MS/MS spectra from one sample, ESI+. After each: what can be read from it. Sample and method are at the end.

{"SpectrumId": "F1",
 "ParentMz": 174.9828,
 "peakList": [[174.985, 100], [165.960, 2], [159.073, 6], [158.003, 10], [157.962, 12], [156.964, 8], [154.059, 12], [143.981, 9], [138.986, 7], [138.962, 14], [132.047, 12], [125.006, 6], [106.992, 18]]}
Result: Likely inorganic or metal-containing ion. This scan alone may not settle the call. (p = 0.75). It comes off at 68 s.

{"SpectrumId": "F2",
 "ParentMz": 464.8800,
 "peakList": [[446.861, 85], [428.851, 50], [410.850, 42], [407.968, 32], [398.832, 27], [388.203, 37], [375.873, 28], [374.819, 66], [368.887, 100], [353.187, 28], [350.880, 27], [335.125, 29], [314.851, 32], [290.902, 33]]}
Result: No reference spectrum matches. No confident formula. Precursor loses 3 H2O to 410.850. It comes off at 68 s.

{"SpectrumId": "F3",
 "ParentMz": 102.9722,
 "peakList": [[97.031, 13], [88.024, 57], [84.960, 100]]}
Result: Likely inorganic or metal-containing ion. This scan alone may not settle the call. (p = 0.78). It comes off at 69 s.

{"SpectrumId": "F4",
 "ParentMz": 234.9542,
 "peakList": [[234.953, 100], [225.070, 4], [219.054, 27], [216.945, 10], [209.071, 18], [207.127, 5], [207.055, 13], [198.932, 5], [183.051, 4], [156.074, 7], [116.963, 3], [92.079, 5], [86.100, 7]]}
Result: Likely inorganic or metal-containing ion. This scan alone may not settle the call. (p = 0.69). It comes off at 69 s.

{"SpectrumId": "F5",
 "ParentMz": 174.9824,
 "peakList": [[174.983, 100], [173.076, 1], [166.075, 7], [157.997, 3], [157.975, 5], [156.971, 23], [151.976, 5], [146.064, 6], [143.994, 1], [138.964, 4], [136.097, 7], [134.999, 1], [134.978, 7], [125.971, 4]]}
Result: Likely inorganic or metal-containing ion. This scan alone may not settle the call. (p = 0.78). It comes off at 69 s.

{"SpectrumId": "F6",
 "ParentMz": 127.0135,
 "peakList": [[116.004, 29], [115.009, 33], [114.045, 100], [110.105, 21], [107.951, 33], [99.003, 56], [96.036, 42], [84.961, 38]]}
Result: Likely inorganic or metal-containing ion. This scan alone may not settle the call. (p = 0.62). It comes off at 70 s.

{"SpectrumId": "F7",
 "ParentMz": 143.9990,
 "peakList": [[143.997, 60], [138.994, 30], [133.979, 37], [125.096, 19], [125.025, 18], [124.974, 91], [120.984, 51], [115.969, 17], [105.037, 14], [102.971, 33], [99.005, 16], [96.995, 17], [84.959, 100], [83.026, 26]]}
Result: Likely inorganic or metal-containing ion. (p = 0.80). It comes off at 71 s.

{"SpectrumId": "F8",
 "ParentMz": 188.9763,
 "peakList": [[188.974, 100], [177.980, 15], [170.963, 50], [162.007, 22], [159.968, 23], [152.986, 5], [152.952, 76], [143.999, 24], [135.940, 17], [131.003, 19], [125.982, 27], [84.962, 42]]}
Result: Likely inorganic or metal-containing ion. This scan alone may not settle the call. (p = 0.51). It comes off at 71 s.

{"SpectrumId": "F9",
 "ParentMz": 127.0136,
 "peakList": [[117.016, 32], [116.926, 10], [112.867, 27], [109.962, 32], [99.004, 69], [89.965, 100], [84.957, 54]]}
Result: Likely inorganic or metal-containing ion. This scan alone may not settle the call. (p = 0.66). It comes off at 72 s.

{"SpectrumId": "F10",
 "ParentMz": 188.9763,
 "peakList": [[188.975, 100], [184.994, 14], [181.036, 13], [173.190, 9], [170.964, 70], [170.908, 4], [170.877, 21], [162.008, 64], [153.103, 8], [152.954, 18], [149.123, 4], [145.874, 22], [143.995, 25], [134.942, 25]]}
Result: Likely inorganic or metal-containing ion. (p = 0.80). It comes off at 73 s.

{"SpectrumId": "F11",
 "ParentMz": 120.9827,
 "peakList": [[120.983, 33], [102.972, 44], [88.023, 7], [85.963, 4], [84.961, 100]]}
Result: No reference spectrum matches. No confident formula. Precursor loses H2O to 102.972, 2 H2O to 84.961. It comes off at 74 s.

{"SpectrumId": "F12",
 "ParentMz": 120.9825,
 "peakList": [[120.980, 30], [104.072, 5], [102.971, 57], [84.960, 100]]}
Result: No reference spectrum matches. No confident formula. Precursor loses H2O to 102.971, 2 H2O to 84.960. It comes off at 75 s.

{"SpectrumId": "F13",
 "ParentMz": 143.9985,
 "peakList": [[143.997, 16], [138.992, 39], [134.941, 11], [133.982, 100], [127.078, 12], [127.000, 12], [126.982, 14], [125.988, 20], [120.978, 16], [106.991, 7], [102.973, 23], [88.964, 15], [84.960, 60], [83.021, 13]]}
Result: Likely inorganic or metal-containing ion. (p = 0.80). It comes off at 76 s.

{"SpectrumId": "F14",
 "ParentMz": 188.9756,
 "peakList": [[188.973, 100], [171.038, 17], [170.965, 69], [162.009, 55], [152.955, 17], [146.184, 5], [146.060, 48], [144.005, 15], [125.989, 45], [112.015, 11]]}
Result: Likely inorganic or metal-containing ion. This scan alone may not settle the call. (p = 0.69). It comes off at 77 s.

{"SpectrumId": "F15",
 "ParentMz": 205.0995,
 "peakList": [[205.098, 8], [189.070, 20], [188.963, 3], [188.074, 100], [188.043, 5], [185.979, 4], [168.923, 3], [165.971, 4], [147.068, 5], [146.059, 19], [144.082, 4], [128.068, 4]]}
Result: Best ion formula, uncertain: C11H13N2O2+. This scan alone may not settle the call. It comes off at 77 s.

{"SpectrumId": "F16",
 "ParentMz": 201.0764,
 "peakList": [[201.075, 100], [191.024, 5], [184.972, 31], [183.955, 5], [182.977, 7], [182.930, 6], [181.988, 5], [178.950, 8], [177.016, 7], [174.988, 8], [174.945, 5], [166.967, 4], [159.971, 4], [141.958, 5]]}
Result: Likely inorganic or metal-containing ion. This scan alone may not settle the call. (p = 0.73). It comes off at 78 s.

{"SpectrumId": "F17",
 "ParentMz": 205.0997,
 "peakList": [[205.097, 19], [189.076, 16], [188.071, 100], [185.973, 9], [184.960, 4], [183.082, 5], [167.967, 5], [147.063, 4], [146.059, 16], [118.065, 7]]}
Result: Likely Tryptophan, NC(Cc1c[nH]c2ccccc12)C(=O)O (C11H12N2O2, [M+H]+). Class: Indoles and derivatives. (p = 0.81). It comes off at 79 s.
Ranked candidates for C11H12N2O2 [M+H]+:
- Tryptophan, NC(Cc1c[nH]c2ccccc12)C(=O)O, p=0.81
- something else, p=0.19
Assigned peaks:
- m/z 118.065 C8H8N+ (*c1c[nH]c2ccccc12)
- m/z 146.059 C9H8NO+
- m/z 188.071 C11H10NO2+
- m/z 205.097 C11H13N2O2+ precursor

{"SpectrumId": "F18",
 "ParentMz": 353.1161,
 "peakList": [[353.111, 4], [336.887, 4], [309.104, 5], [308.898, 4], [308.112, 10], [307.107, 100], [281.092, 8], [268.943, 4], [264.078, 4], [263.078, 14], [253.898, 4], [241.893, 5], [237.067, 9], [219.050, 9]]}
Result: Best ion formula, uncertain: C19H17N2O5+. This scan alone may not settle the call. (p = 0.75). It comes off at 79 s.
Assigned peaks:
- m/z 237.067 C14H9N2O2+
- m/z 281.092 C16H13N2O3+
- m/z 307.107 C18H15N2O3+
- m/z 353.111 C19H17N2O5+ precursor

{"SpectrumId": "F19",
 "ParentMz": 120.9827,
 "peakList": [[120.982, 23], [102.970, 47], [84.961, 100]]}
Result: Likely inorganic or metal-containing ion. (p = 0.80). It comes off at 80 s.

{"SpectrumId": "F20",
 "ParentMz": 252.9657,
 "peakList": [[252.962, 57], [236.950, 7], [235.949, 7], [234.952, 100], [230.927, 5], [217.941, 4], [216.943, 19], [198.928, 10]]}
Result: Likely inorganic or metal-containing ion. (p = 0.80). It comes off at 80 s.

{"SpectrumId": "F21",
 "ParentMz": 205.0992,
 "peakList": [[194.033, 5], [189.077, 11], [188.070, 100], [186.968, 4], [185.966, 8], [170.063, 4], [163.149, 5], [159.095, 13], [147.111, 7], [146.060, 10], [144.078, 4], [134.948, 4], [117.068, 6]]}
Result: Likely Tryptophan, NC(Cc1c[nH]c2ccccc12)C(=O)O (C11H12N2O2, [M+H]+). Class: Indoles and derivatives. This scan alone may not settle the call. (p = 0.79). It comes off at 82 s.
Ranked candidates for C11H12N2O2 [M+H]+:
- Tryptophan, NC(Cc1c[nH]c2ccccc12)C(=O)O, p=0.79
- something else, p=0.21
Assigned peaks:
- m/z 117.068 C4H9N2O2+
- m/z 146.060 C9H8NO+
- m/z 188.070 C11H10NO2+

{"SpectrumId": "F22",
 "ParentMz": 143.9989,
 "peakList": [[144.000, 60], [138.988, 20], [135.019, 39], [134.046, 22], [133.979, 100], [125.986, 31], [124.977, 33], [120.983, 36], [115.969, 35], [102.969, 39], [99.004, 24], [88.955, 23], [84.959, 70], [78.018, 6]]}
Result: Likely inorganic or metal-containing ion. (p = 0.80). It comes off at 82 s.

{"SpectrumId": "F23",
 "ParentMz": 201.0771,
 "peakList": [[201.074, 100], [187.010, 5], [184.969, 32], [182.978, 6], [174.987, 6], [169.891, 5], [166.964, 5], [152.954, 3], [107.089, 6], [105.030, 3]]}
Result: Likely inorganic or metal-containing ion. This scan alone may not settle the call. (p = 0.64). It comes off at 82 s.

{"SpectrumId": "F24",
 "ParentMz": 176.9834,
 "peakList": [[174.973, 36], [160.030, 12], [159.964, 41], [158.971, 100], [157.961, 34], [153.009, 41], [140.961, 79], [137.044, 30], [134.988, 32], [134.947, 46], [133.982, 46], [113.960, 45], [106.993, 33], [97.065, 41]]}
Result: Likely inorganic or metal-containing ion. This scan alone may not settle the call. (p = 0.71). It comes off at 83 s.

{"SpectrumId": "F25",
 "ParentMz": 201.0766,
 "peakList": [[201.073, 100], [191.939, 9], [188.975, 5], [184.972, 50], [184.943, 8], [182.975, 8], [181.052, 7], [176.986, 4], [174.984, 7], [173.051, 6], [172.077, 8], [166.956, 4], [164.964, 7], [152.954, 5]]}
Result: Likely inorganic or metal-containing ion. This scan alone may not settle the call. (p = 0.69). It comes off at 84 s.

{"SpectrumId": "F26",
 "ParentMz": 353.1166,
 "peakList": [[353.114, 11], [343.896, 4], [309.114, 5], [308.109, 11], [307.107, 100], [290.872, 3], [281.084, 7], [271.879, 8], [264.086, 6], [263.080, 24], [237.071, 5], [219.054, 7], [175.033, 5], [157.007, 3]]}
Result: Best ion formula, uncertain: C19H17N2O5+. This scan alone may not settle the call. (p = 0.71). It comes off at 86 s.
Assigned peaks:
- m/z 175.033 C5H7N2O5+
- m/z 263.080 C16H11N2O2+
- m/z 281.084 C17H13O4+
- m/z 307.107 C18H15N2O3+
- m/z 353.114 C19H17N2O5+ precursor

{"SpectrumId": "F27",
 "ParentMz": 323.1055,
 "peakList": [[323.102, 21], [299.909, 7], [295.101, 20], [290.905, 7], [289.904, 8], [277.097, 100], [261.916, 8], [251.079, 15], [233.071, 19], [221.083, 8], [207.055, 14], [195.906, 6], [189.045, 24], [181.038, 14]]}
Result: Best ion formula, uncertain: C18H15N2O4+. This scan alone may not settle the call. (p = 0.68). It comes off at 86 s.
Ranked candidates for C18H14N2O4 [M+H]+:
- CC(C(=O)O)N1C(=O)c2ccccc2N2C(=O)c3ccccc3C21 (in silico), p=0.12
- something else, p=0.88
Assigned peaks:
- m/z 207.055 C13H7N2O+
- m/z 233.071 C15H9N2O+
- m/z 277.097 C17H13N2O2+
- m/z 323.102 C18H15N2O4+ precursor

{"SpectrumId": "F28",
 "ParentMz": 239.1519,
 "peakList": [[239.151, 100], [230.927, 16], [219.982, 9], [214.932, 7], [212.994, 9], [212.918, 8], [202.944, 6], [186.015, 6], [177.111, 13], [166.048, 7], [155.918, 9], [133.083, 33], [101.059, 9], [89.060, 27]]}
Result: Best ion formula, uncertain: C10H23O6+. This scan alone may not settle the call. It comes off at 88 s.

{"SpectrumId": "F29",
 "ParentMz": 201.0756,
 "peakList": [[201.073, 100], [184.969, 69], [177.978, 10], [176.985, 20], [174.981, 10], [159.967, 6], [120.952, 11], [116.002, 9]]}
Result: Likely inorganic or metal-containing ion. This scan alone may not settle the call. (p = 0.74). It comes off at 88 s.

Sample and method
Source: Homo sapiens
Mass spectrometer: maXis
Clinical group: healthy
Extract: ethanol-water 1:1
Method: C18 reverse phase, ESI positive, maXis
Material: facial skin swab
Dataset: Shiseido skin samples
